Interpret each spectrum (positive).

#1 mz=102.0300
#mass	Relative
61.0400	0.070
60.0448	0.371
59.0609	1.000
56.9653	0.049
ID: Best ion formula, uncertain: C2H4N3O2+. Much of the strong signal is not assigned to this ion. Retention 6.3 min.

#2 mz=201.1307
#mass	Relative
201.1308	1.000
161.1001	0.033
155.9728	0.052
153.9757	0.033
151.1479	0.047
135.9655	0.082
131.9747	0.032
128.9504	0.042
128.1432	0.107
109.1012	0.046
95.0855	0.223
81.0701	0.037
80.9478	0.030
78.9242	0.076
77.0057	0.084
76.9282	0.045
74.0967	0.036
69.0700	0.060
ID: Best ion formula, uncertain: C11H21OS+. Retention 3.0 min.

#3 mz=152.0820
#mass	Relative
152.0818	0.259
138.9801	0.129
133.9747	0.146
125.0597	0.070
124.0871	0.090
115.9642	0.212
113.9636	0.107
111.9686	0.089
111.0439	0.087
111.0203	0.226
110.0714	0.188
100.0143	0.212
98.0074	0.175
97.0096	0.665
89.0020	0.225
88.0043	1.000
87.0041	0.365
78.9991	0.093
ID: Best ion formula, uncertain: C7H10N3O+. The call may need more than this one scan. Much of the strong signal is not assigned to this ion. Retention 4.8 min.

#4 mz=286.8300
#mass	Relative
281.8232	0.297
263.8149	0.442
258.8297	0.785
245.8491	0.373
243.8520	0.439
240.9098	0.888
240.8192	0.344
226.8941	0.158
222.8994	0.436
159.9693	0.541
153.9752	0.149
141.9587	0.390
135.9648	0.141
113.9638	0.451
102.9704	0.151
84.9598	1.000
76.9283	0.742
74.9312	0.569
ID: Likely inorganic or metal-containing ion. (p = 0.80). Retention 8.6 min.

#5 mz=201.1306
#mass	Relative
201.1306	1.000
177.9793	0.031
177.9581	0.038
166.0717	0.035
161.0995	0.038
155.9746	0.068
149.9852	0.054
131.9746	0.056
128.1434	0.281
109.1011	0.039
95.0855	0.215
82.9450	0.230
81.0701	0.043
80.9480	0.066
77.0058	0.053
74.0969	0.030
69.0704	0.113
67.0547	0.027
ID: Best ion formula, uncertain: C11H21OS+. Retention 4.8 min.

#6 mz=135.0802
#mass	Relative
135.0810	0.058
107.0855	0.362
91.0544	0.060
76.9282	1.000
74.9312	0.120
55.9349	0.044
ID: Best ion formula, uncertain: C9H11O+. A better scan would help confirm this. Much of the strong signal is not assigned to this ion. Retention 9.5 min.

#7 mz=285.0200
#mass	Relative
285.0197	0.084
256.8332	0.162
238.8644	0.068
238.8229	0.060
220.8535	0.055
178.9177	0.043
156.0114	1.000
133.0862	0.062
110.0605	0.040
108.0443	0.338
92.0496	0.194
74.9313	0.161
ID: Likely Sulfachloropyridazine, Nc1ccc(S(=O)(=O)Nc2ccc(Cl)nn2)cc1 or a close isomer (C10H9ClN4O2S, [M+H]+). Likely class: Benzene and substituted derivatives. A better scan would help confirm this. (p = 0.88). Retention 1.9 min.
Candidates for C10H9ClN4O2S [M+H]+, with the chance of each: 0.36 Sulfachloropyridazine, Nc1ccc(S(=O)(=O)Nc2ccc(Cl)nn2)cc1; 0.28 Sulfaclozine, Nc1ccc(S(=O)(=O)Nc2cncc(Cl)n2)cc1; 0.05 sulfachlorpyrazine, Nc1ccc(S(=O)(=O)Nc2cnc(Cl)cn2)cc1; 0.03 4-amino-N-(3-chloropyrazin-2-yl)benzenesulfonamide, Nc1ccc(S(=O)(=O)Nc2nccnc2Cl)cc1; 0.28 none of these
Peak formulas, by exact mass: 92.0496 = C6H6N+ (loss of C4H4ClN3O2S); 108.0443 = C6H6NO+ (loss of C4H4ClN3OS); 110.0605 = C6H8NO+ (loss of C4H2ClN3OS); 156.0114 = C6H6NO2S+ (loss of C4H4ClN3); 285.0197 = C10H10ClN4O2S+ (precursor)

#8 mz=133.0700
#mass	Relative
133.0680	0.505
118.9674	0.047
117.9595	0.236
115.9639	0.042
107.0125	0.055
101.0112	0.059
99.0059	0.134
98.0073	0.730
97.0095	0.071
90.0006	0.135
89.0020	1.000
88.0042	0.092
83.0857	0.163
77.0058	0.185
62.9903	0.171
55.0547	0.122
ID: Fragments with one fitting formula: 83.0857 C6H11+, 55.0547 C4H7+. Retention 4.9 min.

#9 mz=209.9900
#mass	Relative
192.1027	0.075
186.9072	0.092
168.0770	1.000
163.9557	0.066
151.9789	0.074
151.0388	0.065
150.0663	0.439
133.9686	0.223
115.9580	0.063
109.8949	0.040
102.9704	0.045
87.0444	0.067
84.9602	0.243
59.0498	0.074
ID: Unknown. Retention 1.7 min.

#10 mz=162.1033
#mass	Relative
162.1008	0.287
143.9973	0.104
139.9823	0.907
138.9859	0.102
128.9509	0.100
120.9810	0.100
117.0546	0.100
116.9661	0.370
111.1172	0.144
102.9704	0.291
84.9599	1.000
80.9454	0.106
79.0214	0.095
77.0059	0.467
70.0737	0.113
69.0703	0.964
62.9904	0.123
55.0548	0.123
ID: Fragments with one fitting formula: 111.1172 C8H15+, 69.0703 C5H9+, 55.0548 C4H7+. Retention 0.3 min.

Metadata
Mass spectrometer: Q Exactive
Sample: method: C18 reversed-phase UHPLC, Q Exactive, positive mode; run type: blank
Data set: EMP 500 Metabolomics
MassIVE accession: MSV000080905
